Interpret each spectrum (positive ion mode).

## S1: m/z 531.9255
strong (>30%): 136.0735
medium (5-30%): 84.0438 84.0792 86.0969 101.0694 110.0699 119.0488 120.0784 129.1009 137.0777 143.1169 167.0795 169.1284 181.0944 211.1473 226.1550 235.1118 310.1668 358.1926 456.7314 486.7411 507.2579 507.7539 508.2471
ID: Low-mass fragments fit 143.1169 C7H15N2O+, 84.0438 C4H6NO+. Eluted at 231 s.

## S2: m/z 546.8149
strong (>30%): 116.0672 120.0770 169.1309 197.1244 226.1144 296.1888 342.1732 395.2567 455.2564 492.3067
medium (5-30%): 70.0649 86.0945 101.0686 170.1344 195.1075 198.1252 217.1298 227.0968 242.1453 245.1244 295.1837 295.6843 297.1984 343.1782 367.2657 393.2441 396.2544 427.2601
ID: Low-mass fragments fit 70.0649 C4H8N+. Eluted at 255 s.

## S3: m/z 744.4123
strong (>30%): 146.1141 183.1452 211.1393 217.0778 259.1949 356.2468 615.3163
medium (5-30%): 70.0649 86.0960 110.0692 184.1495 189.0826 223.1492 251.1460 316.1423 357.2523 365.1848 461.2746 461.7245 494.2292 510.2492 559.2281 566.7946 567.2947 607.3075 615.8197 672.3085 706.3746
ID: Low-mass fragments fit 86.0960 C5H12N+, 70.0649 C4H8N+. Eluted at 286 s.

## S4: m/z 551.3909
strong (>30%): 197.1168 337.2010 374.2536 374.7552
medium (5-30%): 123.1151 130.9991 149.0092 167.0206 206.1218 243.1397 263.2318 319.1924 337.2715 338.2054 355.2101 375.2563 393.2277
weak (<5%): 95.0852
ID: Tentative composition C30H56NaO7+. The call may need more than this one scan. Much of the strong signal is not assigned to this ion. Eluted at 459 s.

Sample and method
Species: Mus musculus
Mass spectrometer: impact
Method: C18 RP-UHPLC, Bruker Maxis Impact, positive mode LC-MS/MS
Tags: GNPS, Metabolomics, mus musculus
Accession: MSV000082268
